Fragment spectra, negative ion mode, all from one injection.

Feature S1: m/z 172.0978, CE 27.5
130.0872, int 999 C6H12NO2- loss of C2H2O; 172.0976, int 170 C8H14NO3- (precursor)
ID: Tentatively N-acetyl-l-leucine, CC(=O)NC(CC(C)C)C(=O)O or a related isomer (C8H15NO3, [M-H]-). Class: Carboxylic acids and derivatives.
Candidates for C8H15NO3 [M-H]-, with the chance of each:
- N-acetyl-l-leucine, CC(=O)NC(CC(C)C)C(=O)O, p=0.52
- N-Acetyl-allo-isoleucine, CCC(C)C(NC(C)=O)C(=O)O, p=0.19
- none of these, p=0.29

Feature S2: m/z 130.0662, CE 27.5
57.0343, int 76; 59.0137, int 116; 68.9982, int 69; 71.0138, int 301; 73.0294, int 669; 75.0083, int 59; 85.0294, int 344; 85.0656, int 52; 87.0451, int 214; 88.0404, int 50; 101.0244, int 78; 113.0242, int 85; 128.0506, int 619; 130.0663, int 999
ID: Composition C9H8N-; not identified further.

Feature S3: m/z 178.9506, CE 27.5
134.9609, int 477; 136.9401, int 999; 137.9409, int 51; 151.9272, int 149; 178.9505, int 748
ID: Likely inorganic or metal-containing ion.

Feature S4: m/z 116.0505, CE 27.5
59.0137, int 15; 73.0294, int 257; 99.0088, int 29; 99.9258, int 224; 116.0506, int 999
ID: No confident match or formula.

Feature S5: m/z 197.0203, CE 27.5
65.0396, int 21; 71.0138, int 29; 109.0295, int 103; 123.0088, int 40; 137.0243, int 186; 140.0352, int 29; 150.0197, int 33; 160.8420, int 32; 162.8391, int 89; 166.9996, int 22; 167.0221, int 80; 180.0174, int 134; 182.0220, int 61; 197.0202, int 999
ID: Composition C7H5N2O5-; not identified further.

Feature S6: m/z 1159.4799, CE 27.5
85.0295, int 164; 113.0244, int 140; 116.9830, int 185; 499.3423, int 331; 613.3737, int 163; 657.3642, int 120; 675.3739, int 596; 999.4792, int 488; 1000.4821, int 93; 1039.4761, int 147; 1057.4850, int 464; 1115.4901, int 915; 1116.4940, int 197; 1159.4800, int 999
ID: Mass differences fit CO2 to 1115.4901. Small ions: 113.0244 C5H5O3-, 85.0295 C4H5O2-. Often a marker: 113.0244 (hexuronic acid or hexose fragment); isomers are possible.

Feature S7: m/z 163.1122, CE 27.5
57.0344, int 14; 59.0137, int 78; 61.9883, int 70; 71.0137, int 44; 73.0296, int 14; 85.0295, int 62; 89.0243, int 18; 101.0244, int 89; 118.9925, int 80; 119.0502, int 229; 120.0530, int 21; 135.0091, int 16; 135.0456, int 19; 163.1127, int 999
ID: Small ions: 57.0344 C3H5O-.

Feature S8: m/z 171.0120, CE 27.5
59.0137, int 8 C2H3O2-; 79.9573, int 197; 107.0502, int 160 C7H7O- loss of O2S; 109.0293, int 10 C6H5O2- loss of CH2OS; 109.0658, int 18; 125.0970, int 11; 127.0764, int 62; 127.1131, int 22; 144.0454, int 21; 153.0187, int 9; 171.0119, int 999 C7H7O3S- (precursor)
ID: [M-H]- of C7H8O3S, probably p-Toluenesulfonic acid, Cc1ccc(S(=O)(=O)O)cc1. Class: Benzene and substituted derivatives.
Candidates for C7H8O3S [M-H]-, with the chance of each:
- p-Toluenesulfonic acid, Cc1ccc(S(=O)(=O)O)cc1, p=0.84
- 2-Methylbenzenesulfonic acid, Cc1ccccc1S(=O)(=O)O, p=0.05
- none of these, p=0.11

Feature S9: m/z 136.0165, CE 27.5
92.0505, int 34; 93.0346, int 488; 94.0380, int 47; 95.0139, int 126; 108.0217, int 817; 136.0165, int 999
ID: Mass differences fit CO to 108.0217. Small ions: 95.0139 C5H3O2-.

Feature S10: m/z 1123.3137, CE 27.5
132.0216, int 169; 160.0164, int 424; 175.0399, int 338 C10H7O3-; 270.0167, int 120; 271.0244, int 139; 299.0195, int 165; 300.0271, int 435; 313.0351, int 313 C16H9O7-; 314.0426, int 192; 315.0506, int 999; 621.1453, int 268 C28H29O16-; 639.1560, int 144 C28H31O17-; 815.2034, int 683 C38H39O20-; 1123.3135, int 213 C50H59O29- (precursor)
ID: Ion C50H59O29-, likely [M-H]- of C50H60O29; structure open. Class: Flavonoids.
Candidates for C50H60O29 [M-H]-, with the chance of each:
- COc1cc(C=CC(=O)OCC2OC(Oc3c(-c4ccc(O)c(OC)c4)oc4cc(O)cc(O)c4c3=O)C(OC3OC(C)C(OC4OC(CO)C(O)C(O)C4O)C(OC4OC(CO)C(O)C(O)C4O)C3O)C(O)C2O)ccc1O (in silico), p=0.11
- none of these, p=0.89

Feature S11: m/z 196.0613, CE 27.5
108.0818, int 999 C7H10N- loss of C2O4; 152.0715, int 445 C8H10NO2- loss of CO2; 160.8419, int 40; 196.0612, int 179 C9H10NO4- (precursor)
ID: Ion C9H10NO4-, likely [M-H]- of C9H11NO4; structure open.

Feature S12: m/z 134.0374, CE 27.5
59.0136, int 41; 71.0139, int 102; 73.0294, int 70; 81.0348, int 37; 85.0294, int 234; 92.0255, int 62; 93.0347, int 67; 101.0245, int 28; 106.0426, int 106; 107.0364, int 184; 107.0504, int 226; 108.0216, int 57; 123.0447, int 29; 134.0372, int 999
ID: Mass differences fit CO to 106.0426. Small ions: 93.0347 C6H5O-, 92.0255 C4H2N3-, 81.0348 C5H5O-. Often a marker: 93.0347 (phenolate); isomers are possible.

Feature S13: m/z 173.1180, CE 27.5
59.0136, int 8 C2H3O2-; 67.0188, int 37 C4H3O-; 69.0344, int 11 C4H5O-; 71.0138, int 10 C3H3O2-; 93.0345, int 129 C6H5O- loss of C3H12O2; 94.0378, int 7; 111.0085, int 9; 111.0449, int 15 C6H7O2- loss of C3H10O; 127.1128, int 95 C8H15O- loss of CH2O2; 128.0505, int 20; 130.0661, int 169; 155.1077, int 21 C9H15O2- loss of H2O; 171.1026, int 9; 173.1181, int 999 C9H17O3- (precursor)
ID: Composition C9H17O3-; not identified further.

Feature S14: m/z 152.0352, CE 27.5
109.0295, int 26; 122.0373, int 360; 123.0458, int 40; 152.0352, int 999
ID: Composition C7H6NO3-; not identified further.

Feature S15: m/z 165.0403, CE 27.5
55.0188, int 42 C3H3O-; 59.0137, int 46 C2H3O2- acetate or sugar cross-ring ion; 71.0138, int 43 C3H3O2- loss of C2H6O4; 72.9930, int 58 C2HO3- loss of C3H8O3; 75.0087, int 999 C2H3O3- loss of C3H6O3; 87.0088, int 49 C3H3O3- loss of C2H6O3; 129.0193, int 129 C5H5O4- loss of 2 H2O; 165.0402, int 405 C5H9O6- (precursor)
ID: [M-H]- of C5H10O6, probably Xylonic acid, O=C(O)C(O)C(O)C(O)CO. Class: Organooxygen compounds.
Candidates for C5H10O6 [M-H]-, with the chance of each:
- Xylonic acid, O=C(O)C(O)C(O)C(O)CO, p=0.79
- none of these, p=0.21

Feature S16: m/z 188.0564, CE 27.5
59.0138, int 176 C2H3O2-; 87.9252, int 999; 98.0247, int 753 C4H4NO2- loss of C3H6O3; 102.0560, int 244 C4H8NO2- loss of C3H2O3; 103.9202, int 413; 105.9358, int 158; 114.0560, int 705 C5H8NO2- loss of C2H2O3; 116.0717, int 215 C5H10NO2- loss of C2O3; 123.9464, int 313; 126.0557, int 141 C6H8NO2- loss of CH2O3; 128.0352, int 211 C5H6NO3- loss of C2H4O2; 142.0509, int 887 C6H8NO3- loss of CH2O2; 144.0664, int 505 C6H10NO3- loss of CO2; 188.0561, int 672 C7H10NO5- (precursor)
ID: Composition C7H10NO5-; not identified further.

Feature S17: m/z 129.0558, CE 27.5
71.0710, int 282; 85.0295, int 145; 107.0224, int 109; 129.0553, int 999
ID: Ion C6H9O3-, likely [M-H]- of C6H10O3; structure open.

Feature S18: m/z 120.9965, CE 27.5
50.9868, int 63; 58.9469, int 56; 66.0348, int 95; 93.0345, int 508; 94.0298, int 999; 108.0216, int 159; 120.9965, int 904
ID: Unassigned.

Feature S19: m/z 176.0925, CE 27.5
59.0137, int 999 C2H3O2-; 71.0137, int 44 C3H3O2-; 78.9590, int 72; 87.0087, int 50 C3H3O3- loss of C4H11NO
ID: Tentative composition C7H14NO4-.

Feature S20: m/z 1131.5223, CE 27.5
83.0138, int 19 C4H3O2-; 85.0294, int 49 C4H5O2-; 89.0244, int 32 C3H5O3-; 95.0138, int 30 C5H3O2-; 99.0087, int 32 C4H3O3-; 111.0087, int 36 C5H3O3-; 113.0245, int 45 C5H5O3-; 139.0036, int 20; 499.3424, int 95 C31H47O5-; 595.3635, int 38; 613.3740, int 39; 745.4147, int 21; 807.4164, int 106 C42H63O15-; 1131.5212, int 999 C54H83O25- (precursor)
ID: Ion C54H83O25-, likely [M-H]- of C54H84O25; structure open.
Candidates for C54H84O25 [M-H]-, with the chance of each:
- COC(=O)C1(C)CCC2(C(=O)OC3OC(CO)C(O)C(O)C3O)CCC3(C)C(=CCC4C5(C)CCC(OC6OC(C(=O)O)C(O)C(OC7OCC(O)C(O)C7O)C6OC6OC(CO)C(O)C(O)C6O)C(C)(C)C5CCC43C)C2C1 (in silico), p=0.05
- COC(=O)C1(C)CCC2(C(=O)OC3OC(CO)C(O)C(O)C3O)CCC3(C)C(=CCC4C5(C)CCC(OC6OC(C(=O)O)C(O)C(OC7OC(CO)C(O)C(O)C7O)C6OC6OCC(O)C(O)C6O)C(C)(C)C5CCC43C)C2C1 (in silico), p=0.04
- COC(=O)C1(C)CCC2(C(=O)OC3OC(CO)C(OC4OC(CO)C(O)C(O)C4O)C(O)C3O)CCC3(C)C(=CCC4C5(C)CCC(OC6OC(C(=O)O)C(O)C(OC7OCC(O)C(O)C7O)C6O)C(C)(C)C5CCC43C)C2C1 (in silico), p=0.03
- none of these, p=0.88

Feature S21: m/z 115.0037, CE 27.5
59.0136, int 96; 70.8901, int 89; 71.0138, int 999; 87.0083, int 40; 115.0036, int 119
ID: Mass differences fit CO2 to 71.0138. Tentative formulas, best first: C4H3O4- (60% of fragment height). The first would be C4H4O4 as [M-H]-. Under C4H3O4-: peaks explained: 87.0083 C3H3O3-, 71.0138 C3H3O2-, 59.0136 C2H3O2-.

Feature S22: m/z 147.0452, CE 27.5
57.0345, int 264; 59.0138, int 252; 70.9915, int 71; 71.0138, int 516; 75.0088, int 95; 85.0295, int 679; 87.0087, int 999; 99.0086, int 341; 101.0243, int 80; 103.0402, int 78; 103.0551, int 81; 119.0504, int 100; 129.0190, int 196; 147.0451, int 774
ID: Composition C9H7O2-; not identified further.

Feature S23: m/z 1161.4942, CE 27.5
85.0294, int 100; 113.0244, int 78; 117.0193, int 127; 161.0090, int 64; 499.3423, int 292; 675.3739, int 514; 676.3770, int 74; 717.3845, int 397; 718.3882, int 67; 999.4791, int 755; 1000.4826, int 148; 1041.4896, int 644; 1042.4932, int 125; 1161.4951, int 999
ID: Small ions: 113.0244 C5H5O3-, 85.0294 C4H5O2-.

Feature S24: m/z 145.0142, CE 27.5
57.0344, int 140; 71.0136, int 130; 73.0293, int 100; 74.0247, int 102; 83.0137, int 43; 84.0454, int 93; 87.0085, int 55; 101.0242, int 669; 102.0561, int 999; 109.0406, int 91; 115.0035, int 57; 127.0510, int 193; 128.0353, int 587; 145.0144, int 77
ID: Composition C5H5O5-; not identified further. Some main peaks are unassigned, so the spectrum may be mixed.

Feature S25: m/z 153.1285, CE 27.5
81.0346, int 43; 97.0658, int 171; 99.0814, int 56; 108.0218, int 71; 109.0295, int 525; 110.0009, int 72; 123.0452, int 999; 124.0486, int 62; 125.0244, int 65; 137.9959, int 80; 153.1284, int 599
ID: Ion C10H17O-, likely [M-H]- of C10H18O; structure open. Some main peaks are unassigned, so the spectrum may be mixed.

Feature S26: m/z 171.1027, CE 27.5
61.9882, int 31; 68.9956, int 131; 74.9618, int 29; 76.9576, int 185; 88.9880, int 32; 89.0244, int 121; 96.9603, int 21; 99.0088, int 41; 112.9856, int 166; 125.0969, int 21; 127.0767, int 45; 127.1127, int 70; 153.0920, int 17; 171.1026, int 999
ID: Composition C9H15O3-; not identified further.

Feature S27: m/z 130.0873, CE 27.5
57.0345, int 8 C3H5O- loss of C3H7NO; 58.0296, int 18 C2H4NO- loss of C4H8O; 59.0136, int 10 C2H3O2- loss of C4H9N; 70.0297, int 25 C3H4NO- loss of C3H8O; 71.0139, int 24 C3H3O2- loss of C3H9N; 73.0293, int 36 C3H5O2- loss of C3H7N; 85.0294, int 45 C4H5O2- loss of C2H7N; 88.0403, int 189 C3H6NO2- loss of C3H6; 95.0251, int 10; 97.1294, int 8; 113.0357, int 26; 114.0195, int 37; 115.0093, int 8; 130.0873, int 999 C6H12NO2- (precursor)
ID: Ion C6H12NO2-, likely [M-H]- of C6H13NO2; structure open.

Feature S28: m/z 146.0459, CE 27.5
59.0137, int 47 C2H3O2- acetate or sugar cross-ring ion; 92.9596, int 62; 102.0560, int 999 C4H8NO2- loss of CO2; 103.0594, int 41; 128.0353, int 426 C5H6NO3- loss of H2O; 146.0458, int 224 C5H8NO4- (precursor)
ID: [M-H]- of C5H9NO4, probably glutamic acid, NC(CCC(=O)O)C(=O)O. Class: Carboxylic acids and derivatives.
Candidates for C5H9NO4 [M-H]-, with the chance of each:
- glutamic acid, NC(CCC(=O)O)C(=O)O, p=0.86
- none of these, p=0.14

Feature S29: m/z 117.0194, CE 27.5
73.0294, int 999 C3H5O2- loss of CO2; 99.0088, int 90 C4H3O3- loss of H2O; 117.0194, int 166 C4H5O4- (precursor)
ID: [M-H]- of C4H6O4, probably Succinic acid, O=C(O)CCC(=O)O.
Candidates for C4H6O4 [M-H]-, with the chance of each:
- Succinic acid, O=C(O)CCC(=O)O, p=0.73
- none of these, p=0.27

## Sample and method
Source given for the study: Bassia scoparia
MS platform: Q Exactive
Study: Reference metabolome of Bassia scoparia, several tissues, redundant spectra removed
